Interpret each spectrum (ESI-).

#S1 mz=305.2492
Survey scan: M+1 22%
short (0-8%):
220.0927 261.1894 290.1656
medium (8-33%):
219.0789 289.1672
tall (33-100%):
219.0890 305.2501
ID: Ion formula probably C20H33O2-. This scan alone may not settle the call. Elutes at 8.8 min.

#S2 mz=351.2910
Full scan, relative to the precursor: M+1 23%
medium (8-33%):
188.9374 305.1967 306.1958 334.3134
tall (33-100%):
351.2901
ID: Ion formula probably C22H39O3-. This scan alone may not settle the call. Elutes at 8.7 min.

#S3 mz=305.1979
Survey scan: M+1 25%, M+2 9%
medium (8-33%):
203.0580 220.0886 290.1634 305.1951 [C15H29O6- precursor]
tall (33-100%):
219.0878 [C9H15O6-] 289.1664 [C14H25O6-]
ID: Ion formula probably C15H29O6-. This scan alone may not settle the call. (p = 0.79). Elutes at 8.7 min.

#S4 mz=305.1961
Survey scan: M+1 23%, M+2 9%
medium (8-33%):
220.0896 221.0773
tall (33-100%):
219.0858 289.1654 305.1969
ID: Ion formula probably C15H29O6-. This scan alone may not settle the call. Elutes at 8.6 min.

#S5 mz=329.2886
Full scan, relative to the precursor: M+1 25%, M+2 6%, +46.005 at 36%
short (0-8%):
126.9035 221.1547 313.2599
medium (8-33%):
311.2778 [C20H39S-]
tall (33-100%):
329.2892 [C20H41OS- precursor]
ID: Ion formula probably C20H41OS-. This scan alone may not settle the call. (p = 0.77). Elutes at 8.9 min.

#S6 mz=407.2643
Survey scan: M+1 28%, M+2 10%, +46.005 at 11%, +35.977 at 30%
medium (8-33%):
387.2713 407.2678 [C20H39O8- precursor]
tall (33-100%):
389.2550 [C20H37O7-] 390.2578
ID: Ion formula probably C20H39O8-. This scan alone may not settle the call. (p = 0.79). Elutes at 8.6 min.

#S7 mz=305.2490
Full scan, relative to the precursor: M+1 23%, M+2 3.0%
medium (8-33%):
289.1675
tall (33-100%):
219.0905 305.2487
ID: Ion formula probably C20H33O2-. This scan alone may not settle the call. Elutes at 8.9 min.

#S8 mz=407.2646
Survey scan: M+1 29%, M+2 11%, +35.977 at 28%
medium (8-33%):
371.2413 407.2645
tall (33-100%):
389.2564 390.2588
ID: Ion formula probably C24H39O3S-. This scan alone may not settle the call. Elutes at 8.6 min.

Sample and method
Organism or sample type: Asparagopsis taxiformis
Acquired on: Bruker timsTOF
Sampling year: 2022
Extract: crude extract
Time: Spring
Material: gametophyte thalli
This injection: temp: 18
Data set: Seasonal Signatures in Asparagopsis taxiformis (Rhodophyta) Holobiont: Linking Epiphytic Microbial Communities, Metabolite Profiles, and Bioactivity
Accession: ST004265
